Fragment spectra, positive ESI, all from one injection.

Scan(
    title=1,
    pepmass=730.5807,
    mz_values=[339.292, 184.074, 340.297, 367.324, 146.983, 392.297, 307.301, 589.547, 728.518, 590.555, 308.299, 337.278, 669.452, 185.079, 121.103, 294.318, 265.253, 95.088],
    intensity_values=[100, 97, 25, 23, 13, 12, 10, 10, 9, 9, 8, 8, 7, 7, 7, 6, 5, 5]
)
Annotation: Ion formula C41H81NO7P+; adduct and structure open. Likely class: Glycerophospholipids. A better scan would help confirm this. (p = 0.95). Retention time: 554 s.
Peak formulas, by exact mass: 590.555 C38H72NO3+ (C3H9O4P lost); 367.324 C23H43O3+; 339.292 C21H39O3+; 307.301 C21H39O+; 294.318 C20H40N+; 265.253 C18H33O+; 184.074 C5H15NO4P+; 121.103 C9H13+

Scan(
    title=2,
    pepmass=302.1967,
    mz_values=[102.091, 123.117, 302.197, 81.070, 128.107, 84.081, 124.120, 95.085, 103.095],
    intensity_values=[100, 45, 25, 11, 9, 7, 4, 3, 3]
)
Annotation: Tentatively CC1(C)CC(OC(=O)CCC(=O)O)CC(C)(C)N1CCO (C15H27NO5, [M+H]+). (p = 0.66). Retention time: 63 s.
Peak formulas, by exact mass: 302.197 C15H28NO5+ (precursor); 128.107 C7H14NO+ (C8H14O4 lost); 123.117 C9H15+ (C6H13NO5 lost); 102.091 C5H12NO+; 84.081 C5H10N+; 81.070 C6H9+
Possible structures for C15H27NO5 [M+H]+ (probability): CC1(C)CC(OC(=O)CCC(=O)O)CC(C)(C)N1CCO (66%); CC1(C)CC(O)CC(C)(C)N1CCOC(=O)CCC(=O)O (5%); CCON1C(C)(C)CC(OC(=O)CCC(=O)O)CC1(C)C (4%); CC(O)N1C(C)(C)CC(OC(=O)CCC(=O)O)CC1(C)C (3%); none of these (22%)

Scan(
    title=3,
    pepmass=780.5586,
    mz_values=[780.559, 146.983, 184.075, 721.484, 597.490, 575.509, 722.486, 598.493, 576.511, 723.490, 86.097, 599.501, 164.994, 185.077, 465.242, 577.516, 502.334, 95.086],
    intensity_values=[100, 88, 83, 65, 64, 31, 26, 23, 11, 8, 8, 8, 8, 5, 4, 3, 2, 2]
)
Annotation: Tentative composition C42H80NNaO8P+. Likely class: Glycerophospholipids. (p = 0.62). Retention time: 572 s.
Peak formulas, by exact mass: 780.559 C42H80NNaO8P+ (precursor); 721.484 C39H71NaO8P+ (C3H9N lost); 575.509 C37H67O4+; 465.242 C23H39NaO6P+; 164.994 C2H7NaO5P+; 146.983 C2H5NaO4P+; 86.097 C5H12N+

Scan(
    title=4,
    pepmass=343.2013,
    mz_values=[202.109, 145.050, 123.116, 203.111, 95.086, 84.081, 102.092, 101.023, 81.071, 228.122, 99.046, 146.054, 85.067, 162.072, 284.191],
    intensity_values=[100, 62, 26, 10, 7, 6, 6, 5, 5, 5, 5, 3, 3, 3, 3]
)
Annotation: Fragments with one fitting formula: 95.086 C7H11+, 84.081 C5H10N+, 81.071 C6H9+. Retention time: 185 s.

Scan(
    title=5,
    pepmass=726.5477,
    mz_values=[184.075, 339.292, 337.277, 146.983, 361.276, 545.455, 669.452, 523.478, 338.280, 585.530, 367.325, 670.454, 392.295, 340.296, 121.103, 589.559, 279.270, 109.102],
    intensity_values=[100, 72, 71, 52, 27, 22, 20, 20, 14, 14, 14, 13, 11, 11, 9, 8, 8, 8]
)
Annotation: Tentative composition C41H77NO7P+. (p = 0.78). Retention time: 559 s.
Peak formulas, by exact mass: 589.559 C39H73O3+ (C2H4NO4P lost); 585.530 C39H69O3+ (C2H8NO4P lost); 361.276 C23H37O3+; 339.292 C21H39O3+; 337.277 C21H37O3+; 279.270 C19H35O+; 184.075 C5H15NO4P+; 121.103 C9H13+; 109.102 C8H13+

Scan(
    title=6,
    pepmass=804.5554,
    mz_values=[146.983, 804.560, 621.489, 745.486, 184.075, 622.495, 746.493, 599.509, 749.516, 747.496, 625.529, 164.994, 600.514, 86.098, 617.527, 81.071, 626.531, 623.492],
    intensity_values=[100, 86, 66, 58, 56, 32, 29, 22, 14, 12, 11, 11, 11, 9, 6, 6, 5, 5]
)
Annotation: A weak lead: PC 36:4, C44H80NO8P, [M+Na]+. (p = 0.60). Retention time: 505 s.
Peak formulas, by exact mass: 804.560 C44H80NNaO8P+ (precursor); 746.493 C41H72NaO8P+•; 745.486 C41H71NaO8P+ (C3H9N lost); 599.509 C39H67O4+; 164.994 C2H7NaO5P+; 146.983 C2H5NaO4P+; 81.071 C6H9+

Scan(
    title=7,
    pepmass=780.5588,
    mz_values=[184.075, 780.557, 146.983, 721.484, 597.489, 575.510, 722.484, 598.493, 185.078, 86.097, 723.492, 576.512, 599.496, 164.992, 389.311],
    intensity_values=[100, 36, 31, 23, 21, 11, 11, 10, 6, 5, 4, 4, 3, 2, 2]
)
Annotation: Tentative composition C42H80NNaO8P+. Likely class: Glycerophospholipids. (p = 0.62). Retention time: 570 s.
Peak formulas, by exact mass: 780.557 C42H80NNaO8P+ (precursor); 721.484 C39H71NaO8P+ (C3H9N lost); 146.983 C2H5NaO4P+; 86.097 C5H12N+

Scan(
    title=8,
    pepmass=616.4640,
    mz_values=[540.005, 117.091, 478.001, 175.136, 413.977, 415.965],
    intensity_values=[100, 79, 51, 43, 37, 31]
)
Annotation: Ion formula C30H66NO11+; adduct and structure open. Some main peaks are unassigned, so the spectrum may be mixed. Retention time: 346 s.

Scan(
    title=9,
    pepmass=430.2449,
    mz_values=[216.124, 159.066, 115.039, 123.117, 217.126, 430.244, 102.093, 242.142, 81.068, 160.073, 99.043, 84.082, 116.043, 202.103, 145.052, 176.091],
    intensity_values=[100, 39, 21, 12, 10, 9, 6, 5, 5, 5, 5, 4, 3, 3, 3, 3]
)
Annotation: [M+H]+ of C21H35NO8, probably COC(=O)CCC(=O)OCCN1C(C)(C)CC(OC(=O)CCC(=O)OC)CC1(C)C. Likely class: Carboxylic acids and derivatives. (p = 0.78). Retention time: 216 s.
Peak formulas, by exact mass: 430.244 C21H36NO8+ (precursor); 242.142 C12H20NO4+ (C9H16O4 lost); 216.124 C10H18NO4+; 159.066 C7H11O4+ from *CCOC(=O)CCC(=O)OC; 123.117 C9H15+; 115.039 C5H7O3+ from *C(=O)CCC(=O)OC; 102.093 C5H12NO+; 84.082 C5H10N+ tetrahydropyridinium (piperidine type)
Possible structures for C21H35NO8 [M+H]+ (probability): COC(=O)CCC(=O)OCCN1C(C)(C)CC(OC(=O)CCC(=O)OC)CC1(C)C (78%); none of these (22%)

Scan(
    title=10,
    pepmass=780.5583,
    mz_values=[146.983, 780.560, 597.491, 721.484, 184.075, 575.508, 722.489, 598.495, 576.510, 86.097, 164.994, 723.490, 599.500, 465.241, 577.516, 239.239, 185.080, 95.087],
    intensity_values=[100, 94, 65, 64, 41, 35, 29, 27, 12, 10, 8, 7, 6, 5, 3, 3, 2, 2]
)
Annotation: Likely formula C42H80NO8P ([M+Na]+, ion C42H80NNaO8P+). Likely class: Glycerophospholipids. (p = 0.74). Retention time: 576 s.
Peak formulas, by exact mass: 780.560 C42H80NNaO8P+ (precursor); 721.484 C39H71NaO8P+ (C3H9N lost); 465.241 C23H39NaO6P+; 164.994 C2H7NaO5P+; 146.983 C2H5NaO4P+; 86.097 C5H12N+

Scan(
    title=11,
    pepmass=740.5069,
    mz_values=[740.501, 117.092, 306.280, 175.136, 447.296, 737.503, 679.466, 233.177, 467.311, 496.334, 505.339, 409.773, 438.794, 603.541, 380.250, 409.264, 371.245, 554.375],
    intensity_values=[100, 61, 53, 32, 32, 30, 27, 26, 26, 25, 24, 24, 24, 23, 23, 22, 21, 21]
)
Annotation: Fragments with one fitting formula: 117.092 C6H13O2+. Retention time: 616 s.

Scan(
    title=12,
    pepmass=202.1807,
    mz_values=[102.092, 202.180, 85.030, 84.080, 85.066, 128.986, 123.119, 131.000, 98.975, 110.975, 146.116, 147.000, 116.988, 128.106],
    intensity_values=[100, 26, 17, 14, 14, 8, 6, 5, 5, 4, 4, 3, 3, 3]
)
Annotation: Tentatively 4-Hydroxy-1-(2-hydroxyethyl)-2,2,6,6-tetramethylpiperidine, CC1(C)CC(O)CC(C)(C)N1CCO (C11H23NO2, [M+H]+). A better scan would help confirm this. (p = 0.54). Retention time: 17 s.
Peak formulas, by exact mass: 202.180 C11H24NO2+ (precursor); 102.092 C5H12NO+ (C6H12O lost); 85.066 C5H9O+ (C6H15NO lost); 85.030 C4H5O2+ (C7H19N lost)
Possible structures for C11H23NO2 [M+H]+ (probability): 4-Hydroxy-1-(2-hydroxyethyl)-2,2,6,6-tetramethylpiperidine, CC1(C)CC(O)CC(C)(C)N1CCO (54%); 1-hydroxy-2,2,6-trimethyl-6-propylpiperidin-4-ol, CCCC1(C)CC(O)CC(C)(C)N1O (5%); 1-(2-hydroxyethyl)-2,2,5,5-tetramethylpiperidin-4-ol, CC1(C)CN(CCO)C(C)(C)CC1O (5%); 2,2-diethyl-1-hydroxy-6,6-dimethylpiperidin-4-ol, CCC1(CC)CC(O)CC(C)(C)N1O (3%); none of these (33%)

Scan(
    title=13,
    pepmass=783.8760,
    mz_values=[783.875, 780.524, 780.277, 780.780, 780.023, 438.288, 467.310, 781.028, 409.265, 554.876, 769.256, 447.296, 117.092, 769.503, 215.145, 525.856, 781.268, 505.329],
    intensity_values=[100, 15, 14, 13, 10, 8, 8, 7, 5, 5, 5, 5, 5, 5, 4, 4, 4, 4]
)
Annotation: Fragments with one fitting formula: 117.092 C6H13O2+. Retention time: 697 s.

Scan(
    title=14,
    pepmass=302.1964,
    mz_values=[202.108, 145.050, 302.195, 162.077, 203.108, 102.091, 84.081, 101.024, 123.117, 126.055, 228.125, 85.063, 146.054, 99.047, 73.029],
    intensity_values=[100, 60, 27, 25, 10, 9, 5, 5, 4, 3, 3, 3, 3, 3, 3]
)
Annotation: [M+H]+ of C15H27NO5, probably CC1(C)CC(O)CC(C)(C)N1CCOC(=O)CCC(=O)O. (p = 0.72). Retention time: 45 s.
Peak formulas, by exact mass: 302.195 C15H28NO5+ (precursor); 203.108 C13H15O2+ (C2H13NO3 lost); 202.108 C9H16NO4+ (C6H12O lost); 162.077 C6H12NO4+ (C9H16O lost); 145.050 C6H9O4+ from *CCOC(=O)CCC(=O)O; 101.024 C4H5O3+ from *C(=O)CCC(=O)O; 84.081 C5H10N+ tetrahydropyridinium (piperidine type)
Possible structures for C15H27NO5 [M+H]+ (probability): CC1(C)CC(O)CC(C)(C)N1CCOC(=O)CCC(=O)O (72%); none of these (28%)

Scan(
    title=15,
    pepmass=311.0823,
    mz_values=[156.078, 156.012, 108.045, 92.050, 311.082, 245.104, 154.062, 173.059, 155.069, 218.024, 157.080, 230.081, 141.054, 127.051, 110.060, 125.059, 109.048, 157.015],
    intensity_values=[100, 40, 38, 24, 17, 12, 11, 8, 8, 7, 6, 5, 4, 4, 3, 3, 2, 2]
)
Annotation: [M+H]+ of C12H14N4O4S, probably Sulfadimethoxine, COc1cc(NS(=O)(=O)c2ccc(N)cc2)nc(OC)n1. Likely class: Benzene and substituted derivatives. (p = 0.79). Retention time: 242 s.
Peak formulas, by exact mass: 311.082 C12H15N4O4S+ (precursor); 245.104 C12H13N4O2+ (H2O2S lost); 218.024 C6H8N3O4S+ from *S(=O)(=O)Nc1cc(OC)nc(OC)n1; 156.078 C6H10N3O2+ from *Nc1cc(OC)nc(OC)n1; 156.012 C6H6NO2S+ from *S(=O)(=O)c1ccc(N)cc1; 154.062 C6H8N3O2+ from *Nc1cc(OC)nc(OC)n1; 108.045 C6H6NO+; 92.050 C6H6N+ from *c1ccc(N)cc1
Possible structures for C12H14N4O4S [M+H]+ (probability): Sulfadimethoxine, COc1cc(NS(=O)(=O)c2ccc(N)cc2)nc(OC)n1 (79%); sulphamoprine, COc1cc(OC)nc(NS(=O)(=O)c2ccc(N)cc2)n1 (9%); Sulfadoxine, COc1ncnc(NS(=O)(=O)c2ccc(N)cc2)c1OC (5%); none of these (7%)

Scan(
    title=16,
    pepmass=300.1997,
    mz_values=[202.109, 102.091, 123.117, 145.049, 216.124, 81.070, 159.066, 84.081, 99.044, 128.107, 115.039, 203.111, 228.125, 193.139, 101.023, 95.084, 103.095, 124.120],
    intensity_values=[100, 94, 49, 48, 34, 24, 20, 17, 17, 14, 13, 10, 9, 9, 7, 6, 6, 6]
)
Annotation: Reads as magnesium adduct ion (MgC12H31NO4Na+). (p = 0.56). Retention time: 188 s.

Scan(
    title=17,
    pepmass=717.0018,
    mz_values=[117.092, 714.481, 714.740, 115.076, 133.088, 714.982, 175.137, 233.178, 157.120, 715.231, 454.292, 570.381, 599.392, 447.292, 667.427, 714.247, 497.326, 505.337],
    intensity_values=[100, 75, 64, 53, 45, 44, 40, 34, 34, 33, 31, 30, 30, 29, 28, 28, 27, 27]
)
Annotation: Fragments with one fitting formula: 133.088 C6H13O3+, 117.092 C6H13O2+, 115.076 C6H11O2+. Commonly read as 133.088 (polyethylene glycol unit), though other structures fit. Retention time: 625 s.

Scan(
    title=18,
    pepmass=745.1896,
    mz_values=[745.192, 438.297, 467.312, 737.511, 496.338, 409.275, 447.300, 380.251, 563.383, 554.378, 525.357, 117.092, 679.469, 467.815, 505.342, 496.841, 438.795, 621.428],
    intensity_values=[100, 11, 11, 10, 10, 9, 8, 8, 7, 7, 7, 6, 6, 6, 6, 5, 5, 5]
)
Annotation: Fragments with one fitting formula: 117.092 C6H13O2+. Retention time: 633 s.

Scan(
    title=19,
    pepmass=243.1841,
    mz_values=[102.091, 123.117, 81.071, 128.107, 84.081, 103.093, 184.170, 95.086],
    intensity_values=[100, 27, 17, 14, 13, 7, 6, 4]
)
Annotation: Fragments with one fitting formula: 123.117 C9H15+, 84.081 C5H10N+, 81.071 C6H9+. Retention time: 136 s.

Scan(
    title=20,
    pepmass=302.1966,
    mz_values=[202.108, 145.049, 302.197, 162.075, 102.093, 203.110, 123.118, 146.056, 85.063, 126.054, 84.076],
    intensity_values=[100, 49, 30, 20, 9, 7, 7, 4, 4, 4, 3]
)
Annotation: Tentative composition C15H28NO5+. A better scan would help confirm this. (p = 0.66). Retention time: 43 s.
Peak formulas, by exact mass: 302.197 C15H28NO5+ (precursor); 202.108 C9H16NO4+ (C6H12O lost); 123.118 C9H15+ (C6H13NO5 lost)
Possible structures for C15H27NO5 [M+H]+ (probability): CC1(C)CC(O)CC(C)(C)N1CCOC(=O)CCOC=O (12%); CC1(C)CC(O)CC(C)(C)N1CCOC(=O)CCC(=O)O (7%); none of these (81%)

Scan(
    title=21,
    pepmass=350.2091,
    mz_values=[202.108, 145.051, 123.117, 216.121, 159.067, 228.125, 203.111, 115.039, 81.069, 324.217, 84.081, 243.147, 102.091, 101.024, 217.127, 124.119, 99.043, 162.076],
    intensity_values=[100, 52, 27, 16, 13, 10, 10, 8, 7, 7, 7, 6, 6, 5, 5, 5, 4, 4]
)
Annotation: Ranked ion formulas (unconfirmed): C16H33NO5P+, score 0.47. Fragments with one fitting formula: 123.117 C9H15+, 115.039 C5H7O3+, 84.081 C5H10N+. Retention time: 201 s.

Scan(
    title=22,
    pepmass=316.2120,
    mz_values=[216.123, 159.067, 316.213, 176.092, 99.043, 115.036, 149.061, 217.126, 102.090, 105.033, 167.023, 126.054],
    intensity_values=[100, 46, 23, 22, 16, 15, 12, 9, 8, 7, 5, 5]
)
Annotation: Tentative composition C16H30NO5+. The call may need more than this one scan. Retention time: 108 s.

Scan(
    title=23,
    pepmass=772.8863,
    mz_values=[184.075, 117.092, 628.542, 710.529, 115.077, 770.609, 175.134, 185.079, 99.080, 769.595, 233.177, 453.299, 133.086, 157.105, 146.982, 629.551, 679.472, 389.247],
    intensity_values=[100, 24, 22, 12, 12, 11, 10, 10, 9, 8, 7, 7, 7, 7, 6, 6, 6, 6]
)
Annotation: Fragments with one fitting formula: 117.092 C6H13O2+, 115.077 C6H11O2+. Retention time: 595 s.

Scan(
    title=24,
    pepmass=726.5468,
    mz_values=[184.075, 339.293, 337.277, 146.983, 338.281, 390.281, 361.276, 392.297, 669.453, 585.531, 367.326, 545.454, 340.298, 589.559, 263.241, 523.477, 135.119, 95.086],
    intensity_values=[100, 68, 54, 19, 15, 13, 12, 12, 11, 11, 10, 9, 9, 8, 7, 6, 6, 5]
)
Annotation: Tentative composition C41H77NO7P+. (p = 0.78). Retention time: 562 s.
Peak formulas, by exact mass: 589.559 C39H73O3+ (C2H4NO4P lost); 585.531 C39H69O3+ (C2H8NO4P lost); 523.477 C33H63O4+; 361.276 C23H37O3+; 339.293 C21H39O3+; 337.277 C21H37O3+; 184.075 C5H15NO4P+; 135.119 C10H15+; 95.086 C7H11+

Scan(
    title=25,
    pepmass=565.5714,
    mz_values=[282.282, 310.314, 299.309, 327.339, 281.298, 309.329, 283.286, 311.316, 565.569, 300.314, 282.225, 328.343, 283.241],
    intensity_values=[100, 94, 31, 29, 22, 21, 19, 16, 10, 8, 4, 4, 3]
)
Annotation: Likely N-[2-(hexadecanoylamino)ethyl]octadecanamide, CCCCCCCCCCCCCCCCCC(=O)NCCNC(=O)CCCCCCCCCCCCCCC or a close isomer (C36H72N2O2, [M+H]+). Likely class: Fatty Acyls. (p = 0.73). Retention time: 598 s.
Peak formulas, by exact mass: 565.569 C36H73N2O2+ (precursor); 327.339 C20H43N2O+; 310.314 C20H40NO+; 309.329 C20H41N2+; 299.309 C18H39N2O+; 282.282 C18H36NO+; 281.298 C18H37N2+
Possible structures for C36H72N2O2 [M+H]+ (probability): N-[2-(hexadecanoylamino)ethyl]octadecanamide, CCCCCCCCCCCCCCCCCC(=O)NCCNC(=O)CCCCCCCCCCCCCCC (73%); none of these (27%)

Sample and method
MS platform: maXis
Run type: blank
Method: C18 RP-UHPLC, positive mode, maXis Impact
Data set: FOOD Project - Plate 1
